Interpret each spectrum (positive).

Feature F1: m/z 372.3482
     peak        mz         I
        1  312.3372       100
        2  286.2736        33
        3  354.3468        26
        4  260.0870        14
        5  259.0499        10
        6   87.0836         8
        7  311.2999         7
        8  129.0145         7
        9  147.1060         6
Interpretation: Ion formula probably C22H46NO3+. RT = 741 s

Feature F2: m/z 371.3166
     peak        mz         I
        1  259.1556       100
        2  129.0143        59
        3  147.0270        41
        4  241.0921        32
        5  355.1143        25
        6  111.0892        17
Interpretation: Ion formula C22H43O4+; adduct and structure open. This scan alone may not settle the call. Some main peaks are unassigned, so the spectrum may be mixed. RT = 728 s

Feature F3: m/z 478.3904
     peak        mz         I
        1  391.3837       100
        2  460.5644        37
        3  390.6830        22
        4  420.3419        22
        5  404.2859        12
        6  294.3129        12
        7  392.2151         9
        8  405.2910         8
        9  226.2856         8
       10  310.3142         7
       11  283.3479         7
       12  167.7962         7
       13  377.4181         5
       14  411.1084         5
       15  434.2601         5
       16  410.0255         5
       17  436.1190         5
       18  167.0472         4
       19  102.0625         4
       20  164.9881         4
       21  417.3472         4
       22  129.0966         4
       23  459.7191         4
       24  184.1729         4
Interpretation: Ion formula probably C29H52NO4+. RT = 711 s

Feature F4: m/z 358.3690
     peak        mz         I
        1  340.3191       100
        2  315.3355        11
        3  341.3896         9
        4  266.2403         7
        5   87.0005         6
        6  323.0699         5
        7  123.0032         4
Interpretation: Ion formula probably C22H48NO2+. Some main peaks are unassigned, so the spectrum may be mixed. RT = 741 s

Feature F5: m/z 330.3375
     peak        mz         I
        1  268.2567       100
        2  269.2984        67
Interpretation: Ion formula probably C20H44NO2+. Some main peaks are unassigned, so the spectrum may be mixed. RT = 736 s

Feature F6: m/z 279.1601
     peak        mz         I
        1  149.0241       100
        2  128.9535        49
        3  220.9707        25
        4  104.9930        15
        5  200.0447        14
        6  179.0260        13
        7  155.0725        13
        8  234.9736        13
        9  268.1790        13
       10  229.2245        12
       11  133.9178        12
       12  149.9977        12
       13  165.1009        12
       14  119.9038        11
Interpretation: Ion formula C16H23O4+; adduct and structure open. RT = 713 s

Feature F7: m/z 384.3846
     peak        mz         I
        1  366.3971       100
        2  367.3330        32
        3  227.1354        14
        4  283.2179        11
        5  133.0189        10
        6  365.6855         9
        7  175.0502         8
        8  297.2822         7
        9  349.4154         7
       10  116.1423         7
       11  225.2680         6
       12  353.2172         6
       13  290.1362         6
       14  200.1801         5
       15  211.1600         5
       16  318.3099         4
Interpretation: Ion formula probably C24H50NO2+. Some main peaks are unassigned, so the spectrum may be mixed. RT = 742 s

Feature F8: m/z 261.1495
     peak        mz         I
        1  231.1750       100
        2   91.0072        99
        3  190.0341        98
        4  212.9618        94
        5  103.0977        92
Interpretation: Ion formula probably C16H21O3+. This scan alone may not settle the call. RT = 724 s

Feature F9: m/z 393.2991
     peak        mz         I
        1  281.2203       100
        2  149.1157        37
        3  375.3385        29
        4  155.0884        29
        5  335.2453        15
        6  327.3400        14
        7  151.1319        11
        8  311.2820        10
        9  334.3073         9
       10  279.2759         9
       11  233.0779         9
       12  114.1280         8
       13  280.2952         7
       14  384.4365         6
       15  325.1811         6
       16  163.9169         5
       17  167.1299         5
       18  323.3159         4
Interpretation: Ion formula C22H42NaO4+; adduct and structure open. Another ion of the same compound would help confirm this. Some main peaks are unassigned, so the spectrum may be mixed. RT = 731 s

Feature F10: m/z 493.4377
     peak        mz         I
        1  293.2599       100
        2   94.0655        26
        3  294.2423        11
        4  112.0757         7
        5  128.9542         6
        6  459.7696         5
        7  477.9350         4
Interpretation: Ion formula probably C30H57N2O3+. Estimated probability 0.71. RT = 736 s.
Peak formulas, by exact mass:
  94.0655 = C6H8N+
  112.0757 = C6H10NO+
  293.2599 = C18H33N2O+

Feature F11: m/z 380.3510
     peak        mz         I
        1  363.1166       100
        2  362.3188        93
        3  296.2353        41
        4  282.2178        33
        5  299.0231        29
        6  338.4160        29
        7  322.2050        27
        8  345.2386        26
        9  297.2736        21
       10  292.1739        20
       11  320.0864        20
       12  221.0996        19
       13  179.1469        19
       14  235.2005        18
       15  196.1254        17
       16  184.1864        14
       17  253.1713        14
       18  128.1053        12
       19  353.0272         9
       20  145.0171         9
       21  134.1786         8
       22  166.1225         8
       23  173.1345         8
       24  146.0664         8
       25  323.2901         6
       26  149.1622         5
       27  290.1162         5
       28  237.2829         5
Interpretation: Ion formula C22H47NNaO2+; adduct and structure open. Another ion of the same compound would help confirm this. Some main peaks are unassigned, so the spectrum may be mixed. RT = 754 s

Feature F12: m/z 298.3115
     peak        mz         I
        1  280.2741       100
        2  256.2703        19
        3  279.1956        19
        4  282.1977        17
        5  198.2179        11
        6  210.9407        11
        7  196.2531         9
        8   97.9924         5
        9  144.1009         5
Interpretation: Ion formula probably C19H40NO+. RT = 740 s

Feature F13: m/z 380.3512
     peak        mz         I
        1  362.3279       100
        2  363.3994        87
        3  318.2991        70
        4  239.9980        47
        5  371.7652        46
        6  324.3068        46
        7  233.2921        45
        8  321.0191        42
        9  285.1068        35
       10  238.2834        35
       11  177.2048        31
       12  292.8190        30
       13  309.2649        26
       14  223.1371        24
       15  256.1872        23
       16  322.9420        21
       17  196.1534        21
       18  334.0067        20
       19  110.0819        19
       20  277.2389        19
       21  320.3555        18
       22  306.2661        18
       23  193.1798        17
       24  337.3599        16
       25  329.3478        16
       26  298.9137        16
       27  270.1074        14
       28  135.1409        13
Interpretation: Ion formula probably C22H47NNaO2+. Another ion of the same compound would help confirm this. Some main peaks are unassigned, so the spectrum may be mixed. RT = 724 s

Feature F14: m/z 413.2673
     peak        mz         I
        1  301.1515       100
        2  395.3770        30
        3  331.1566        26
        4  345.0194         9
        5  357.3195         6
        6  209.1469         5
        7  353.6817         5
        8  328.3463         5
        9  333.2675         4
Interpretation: Ion formula C24H38NaO4+; adduct and structure open. This scan alone may not settle the call. Some main peaks are unassigned, so the spectrum may be mixed. RT = 730 s

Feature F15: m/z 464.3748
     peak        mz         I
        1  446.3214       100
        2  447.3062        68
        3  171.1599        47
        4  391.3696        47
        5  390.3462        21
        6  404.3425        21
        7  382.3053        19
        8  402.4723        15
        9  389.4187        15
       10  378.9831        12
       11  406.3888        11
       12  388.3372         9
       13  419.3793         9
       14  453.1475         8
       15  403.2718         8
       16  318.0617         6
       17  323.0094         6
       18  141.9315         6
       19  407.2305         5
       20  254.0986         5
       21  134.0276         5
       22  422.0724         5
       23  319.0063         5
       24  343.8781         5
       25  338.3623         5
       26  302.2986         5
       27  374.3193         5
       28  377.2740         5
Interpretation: Ion formula probably C28H50NO4+. This scan alone may not settle the call. Some main peaks are unassigned, so the spectrum may be mixed. RT = 720 s

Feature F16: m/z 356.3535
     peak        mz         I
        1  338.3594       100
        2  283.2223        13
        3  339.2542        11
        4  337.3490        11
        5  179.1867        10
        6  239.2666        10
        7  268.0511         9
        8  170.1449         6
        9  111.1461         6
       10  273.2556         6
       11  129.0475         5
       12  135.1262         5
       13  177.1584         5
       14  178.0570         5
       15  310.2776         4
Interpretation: Ion formula probably C22H46NO2+. Some main peaks are unassigned, so the spectrum may be mixed. RT = 714 s

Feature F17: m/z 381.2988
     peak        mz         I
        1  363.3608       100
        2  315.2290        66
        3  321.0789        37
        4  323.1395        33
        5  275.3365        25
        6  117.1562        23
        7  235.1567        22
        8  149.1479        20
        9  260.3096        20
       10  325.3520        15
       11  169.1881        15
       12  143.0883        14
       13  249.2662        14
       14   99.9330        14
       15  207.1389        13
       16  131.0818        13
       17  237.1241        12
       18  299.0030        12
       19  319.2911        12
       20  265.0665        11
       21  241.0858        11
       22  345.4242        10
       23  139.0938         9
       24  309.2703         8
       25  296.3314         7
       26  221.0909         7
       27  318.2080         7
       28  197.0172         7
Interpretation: Ion formula probably C21H42NaO4+. Another ion of the same compound would help confirm this. RT = 718 s

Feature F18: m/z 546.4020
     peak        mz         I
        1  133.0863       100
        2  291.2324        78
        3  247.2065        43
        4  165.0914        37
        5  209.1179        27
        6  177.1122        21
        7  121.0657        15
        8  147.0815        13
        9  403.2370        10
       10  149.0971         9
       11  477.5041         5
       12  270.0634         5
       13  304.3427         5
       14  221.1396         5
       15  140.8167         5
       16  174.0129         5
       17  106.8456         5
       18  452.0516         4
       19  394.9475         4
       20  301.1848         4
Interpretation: [M+NH4]+ of C29H52O8; a weak lead is CCCCCCCCCc1ccc(OCCOCCOCCOCCOCCOCCOCCO)cc1 or something close to it. Estimated probability 0.51. RT = 749 s.
Peak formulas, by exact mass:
  121.0657 = C8H9O+
  147.0815 = C10H11O+
  149.0971 = C10H13O+
  165.0914 = C10H13O2+
  209.1179 = C12H17O3+
  247.2065 = C17H27O+
  291.2324 = C19H31O2+
Possible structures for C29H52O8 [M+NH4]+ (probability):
  CCCCCCCCCc1ccc(OCCOCCOCCOCCOCCOCCOCCO)cc1, p=21%
  CCCCCCC(C)(C)c1ccc(OCCOCCOCCOCCOCCOCCOCCO)cc1, p=17%
  other, p=62%

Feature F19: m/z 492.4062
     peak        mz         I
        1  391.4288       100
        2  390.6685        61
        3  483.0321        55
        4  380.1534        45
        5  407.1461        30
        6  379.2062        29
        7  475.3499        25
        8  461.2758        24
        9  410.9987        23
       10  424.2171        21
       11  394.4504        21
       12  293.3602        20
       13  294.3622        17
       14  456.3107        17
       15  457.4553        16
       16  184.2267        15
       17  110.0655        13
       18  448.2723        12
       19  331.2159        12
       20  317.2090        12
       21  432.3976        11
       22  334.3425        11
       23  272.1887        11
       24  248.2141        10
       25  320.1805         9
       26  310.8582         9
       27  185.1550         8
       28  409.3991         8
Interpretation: Ion formula probably C30H54NO4+. Some main peaks are unassigned, so the spectrum may be mixed. RT = 713 s

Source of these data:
Source: Homo sapiens
Mass spectrometer: LTQ Orbitrap Velos
Strain: HEK293T
Time: 48 h
Material: cells
Treatment: viral protein S plasmid
Dataset: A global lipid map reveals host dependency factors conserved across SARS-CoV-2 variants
